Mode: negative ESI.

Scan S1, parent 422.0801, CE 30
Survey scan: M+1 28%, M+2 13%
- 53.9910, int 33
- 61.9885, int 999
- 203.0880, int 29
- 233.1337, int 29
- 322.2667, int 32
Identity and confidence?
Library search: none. Candidate ion formulas, none certain: C22H17NO6P-, score 0.16. tR 5.6 min.

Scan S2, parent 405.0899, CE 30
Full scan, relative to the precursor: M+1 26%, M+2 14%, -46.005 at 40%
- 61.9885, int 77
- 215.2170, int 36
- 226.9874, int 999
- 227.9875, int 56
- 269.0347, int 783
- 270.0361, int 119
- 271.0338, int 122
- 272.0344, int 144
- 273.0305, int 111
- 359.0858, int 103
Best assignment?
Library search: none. Candidate ion formulas, none certain: C19H15F2N2O6-, score 0.09. tR 5.6 min.

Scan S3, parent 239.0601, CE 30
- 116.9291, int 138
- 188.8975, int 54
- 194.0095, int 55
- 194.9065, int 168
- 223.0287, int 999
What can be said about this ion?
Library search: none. Candidate ion formulas, none certain: C8H15O6S-, score 0.19. tR 5.6 min.

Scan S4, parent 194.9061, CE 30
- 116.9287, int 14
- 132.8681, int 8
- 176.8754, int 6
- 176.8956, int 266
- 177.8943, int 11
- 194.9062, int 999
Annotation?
Likely inorganic or metal-containing ion. tR 5.6 min.

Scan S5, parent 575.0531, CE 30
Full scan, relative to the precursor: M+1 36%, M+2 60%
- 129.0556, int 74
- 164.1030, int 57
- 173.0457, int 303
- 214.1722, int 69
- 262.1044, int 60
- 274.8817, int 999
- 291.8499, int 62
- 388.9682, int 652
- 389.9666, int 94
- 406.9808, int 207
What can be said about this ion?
Likely inorganic or metal-containing ion. tR 5.6 min.

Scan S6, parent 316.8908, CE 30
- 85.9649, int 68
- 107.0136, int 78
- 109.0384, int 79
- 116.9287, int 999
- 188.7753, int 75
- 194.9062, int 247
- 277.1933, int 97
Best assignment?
Likely inorganic or metal-containing ion. A better scan would help confirm this. tR 5.6 min.

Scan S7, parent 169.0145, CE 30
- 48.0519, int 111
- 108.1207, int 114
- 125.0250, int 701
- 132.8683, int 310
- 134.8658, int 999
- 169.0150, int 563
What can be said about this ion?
[M-H]- of C7H6O5; best candidate, uncertain: Gallic acid, O=C(O)c1cc(O)c(O)c(O)c1. Much of the strong signal is not assigned to this ion. tR 5.6 min.

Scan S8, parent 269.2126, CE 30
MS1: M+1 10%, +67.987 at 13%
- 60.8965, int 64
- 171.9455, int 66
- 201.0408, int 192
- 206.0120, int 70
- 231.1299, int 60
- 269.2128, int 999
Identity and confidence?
The ion is C16H29O3-. A better scan would help confirm this. tR 5.6 min.

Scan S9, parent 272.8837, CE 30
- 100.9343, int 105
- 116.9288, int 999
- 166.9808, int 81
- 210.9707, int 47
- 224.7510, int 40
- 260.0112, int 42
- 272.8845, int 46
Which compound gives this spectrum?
Likely inorganic or metal-containing ion. The spectrum may be mixed. tR 5.6 min.

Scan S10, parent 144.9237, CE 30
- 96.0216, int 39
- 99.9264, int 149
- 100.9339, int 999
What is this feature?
Likely inorganic or metal-containing ion. A better scan would help confirm this. tR 5.6 min.

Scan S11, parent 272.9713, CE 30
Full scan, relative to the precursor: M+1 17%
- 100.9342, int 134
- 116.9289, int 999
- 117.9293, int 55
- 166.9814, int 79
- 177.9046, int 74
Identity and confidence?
Likely inorganic or metal-containing ion. tR 5.7 min.

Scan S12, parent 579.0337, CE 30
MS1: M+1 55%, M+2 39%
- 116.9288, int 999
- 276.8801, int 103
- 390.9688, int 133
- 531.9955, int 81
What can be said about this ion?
Likely inorganic or metal-containing ion. tR 5.7 min.

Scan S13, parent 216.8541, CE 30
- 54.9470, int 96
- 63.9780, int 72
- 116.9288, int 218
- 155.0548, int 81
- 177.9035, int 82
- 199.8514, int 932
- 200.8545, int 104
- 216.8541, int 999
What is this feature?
Likely inorganic or metal-containing ion. tR 5.7 min.

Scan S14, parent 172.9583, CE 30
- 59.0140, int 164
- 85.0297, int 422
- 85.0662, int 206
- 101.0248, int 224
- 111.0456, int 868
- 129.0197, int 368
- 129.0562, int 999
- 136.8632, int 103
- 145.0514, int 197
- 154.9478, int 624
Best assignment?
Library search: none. No formula scored well. Neutral losses: H2O to 154.9478. The spectrum may be mixed. tR 5.7 min.

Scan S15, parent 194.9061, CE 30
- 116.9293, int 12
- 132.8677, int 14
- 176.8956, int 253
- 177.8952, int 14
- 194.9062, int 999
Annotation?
Likely inorganic or metal-containing ion. tR 5.7 min.

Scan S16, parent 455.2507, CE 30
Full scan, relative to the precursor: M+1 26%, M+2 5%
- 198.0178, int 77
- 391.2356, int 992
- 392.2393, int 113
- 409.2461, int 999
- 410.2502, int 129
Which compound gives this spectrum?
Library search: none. No formula scored well. Neutral losses: CH2O2 to 409.2461, CH2O2 + H2O to 391.2356. tR 5.7 min.

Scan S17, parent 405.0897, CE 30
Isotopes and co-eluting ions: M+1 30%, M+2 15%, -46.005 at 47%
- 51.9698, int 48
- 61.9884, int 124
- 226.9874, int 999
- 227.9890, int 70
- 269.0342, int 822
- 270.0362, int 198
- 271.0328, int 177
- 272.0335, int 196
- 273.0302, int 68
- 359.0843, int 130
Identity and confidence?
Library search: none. Candidate ion formulas, none certain: C16H22ClN2O6S-, score 0.13. Neutral losses: CH2O2 to 359.0843. tR 5.7 min.

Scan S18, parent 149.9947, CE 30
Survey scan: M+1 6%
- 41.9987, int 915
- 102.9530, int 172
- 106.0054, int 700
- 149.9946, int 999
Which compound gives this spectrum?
Ion formula probably C5N3O3-. tR 5.7 min.

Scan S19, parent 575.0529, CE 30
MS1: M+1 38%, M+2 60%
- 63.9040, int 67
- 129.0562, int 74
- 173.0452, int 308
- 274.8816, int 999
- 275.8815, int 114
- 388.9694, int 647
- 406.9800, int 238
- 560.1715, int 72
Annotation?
Likely inorganic or metal-containing ion. tR 5.7 min.

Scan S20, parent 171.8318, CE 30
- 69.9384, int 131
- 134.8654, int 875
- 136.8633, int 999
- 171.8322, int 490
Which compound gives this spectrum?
Likely inorganic or metal-containing ion. A better scan would help confirm this. tR 5.7 min.

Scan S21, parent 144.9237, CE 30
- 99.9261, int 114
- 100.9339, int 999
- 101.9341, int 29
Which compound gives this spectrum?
Likely inorganic or metal-containing ion. A better scan would help confirm this. tR 5.7 min.

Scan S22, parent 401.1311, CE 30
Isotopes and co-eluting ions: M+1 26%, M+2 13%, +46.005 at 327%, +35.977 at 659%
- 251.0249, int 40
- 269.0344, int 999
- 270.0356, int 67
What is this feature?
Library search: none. Candidate ion formulas, none certain: C19H21N4O4S-, score 0.08. tR 5.7 min.

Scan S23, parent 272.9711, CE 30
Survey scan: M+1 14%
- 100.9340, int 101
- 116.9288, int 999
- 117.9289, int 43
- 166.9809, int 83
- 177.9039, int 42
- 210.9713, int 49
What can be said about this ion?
Likely inorganic or metal-containing ion. tR 5.7 min.

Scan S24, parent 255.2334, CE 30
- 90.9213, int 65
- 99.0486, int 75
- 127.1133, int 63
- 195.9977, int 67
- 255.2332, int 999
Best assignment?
The ion is C16H31O2-. May be an in-source fragment. The spectrum may be mixed. tR 5.7 min.

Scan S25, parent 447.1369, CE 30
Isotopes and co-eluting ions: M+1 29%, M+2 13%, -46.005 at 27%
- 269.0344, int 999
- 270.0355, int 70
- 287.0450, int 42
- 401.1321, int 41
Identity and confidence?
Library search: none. Candidate ion formulas, none certain: C16H23N4O11-, score 0.13. tR 5.7 min.

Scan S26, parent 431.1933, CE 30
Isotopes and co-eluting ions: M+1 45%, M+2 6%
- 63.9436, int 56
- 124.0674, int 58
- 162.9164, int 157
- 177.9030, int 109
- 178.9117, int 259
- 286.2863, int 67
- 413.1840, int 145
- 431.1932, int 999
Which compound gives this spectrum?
Ion formula probably C20H31O10-. A better scan would help confirm this. tR 5.7 min.

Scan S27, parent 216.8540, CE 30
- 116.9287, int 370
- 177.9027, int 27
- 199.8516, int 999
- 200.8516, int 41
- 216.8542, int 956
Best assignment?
Likely inorganic or metal-containing ion. tR 5.7 min.

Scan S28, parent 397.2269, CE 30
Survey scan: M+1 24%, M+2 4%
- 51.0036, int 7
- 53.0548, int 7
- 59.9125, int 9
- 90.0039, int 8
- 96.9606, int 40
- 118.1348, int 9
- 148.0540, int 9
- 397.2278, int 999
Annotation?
Ion formula probably C18H37O7S-. A better scan would help confirm this. tR 5.7 min.
Fragment ions: 96.9606 HO4S-; 148.0540 C9H8O2-•; 397.2278 C18H37O7S- (precursor)
Possible structures for C18H38O7S [M-H]- (probability): 2-[2-(2-dodecoxyethoxy)ethoxy]ethyl hydrogen sulfate, CCCCCCCCCCCCOCCOCCOCCOS(=O)(=O)O, p=0.30; 9,10,18-trihydroxyoctadecan-8-yl hydrogen sulfate, CCCCCCCC(OS(=O)(=O)O)C(O)C(O)CCCCCCCCO, p=0.05; 1,10,11-trihydroxyoctadecan-9-yl hydrogen sulfate, CCCCCCCC(O)C(O)C(CCCCCCCCO)OS(=O)(=O)O, p=0.03; other, p=0.62

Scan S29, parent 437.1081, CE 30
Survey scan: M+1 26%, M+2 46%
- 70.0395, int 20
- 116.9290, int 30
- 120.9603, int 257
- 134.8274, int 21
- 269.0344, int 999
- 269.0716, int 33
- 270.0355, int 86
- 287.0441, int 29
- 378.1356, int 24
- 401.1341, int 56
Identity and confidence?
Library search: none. No formula scored well. tR 5.7 min.

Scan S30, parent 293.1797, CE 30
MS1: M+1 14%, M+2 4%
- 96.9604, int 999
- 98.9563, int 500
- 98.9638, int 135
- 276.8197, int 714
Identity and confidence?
Ion C14H29O4S-, likely [M-H]- of C14H30O4S; structure open. Much of the strong signal is not assigned to this ion. tR 5.7 min.

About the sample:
Sample origin: Thermus thermophilus
Acquired on: Thermo Orbitrap Exploris 120
Preparation in this study: Milk culture extracted with methanol and methyl tert-butyl ether, filtered 0.22 um; reversed-phase UHPLC (HSS T3) on Orbitrap, full scan m/z 70-1050, positive and negative ESI; Compound Discoverer.
Group: thermophile
Method: negative ion mode
Treatment: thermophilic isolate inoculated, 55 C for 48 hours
Strain: isolate AR1
Material: sterilized milk culture
Study: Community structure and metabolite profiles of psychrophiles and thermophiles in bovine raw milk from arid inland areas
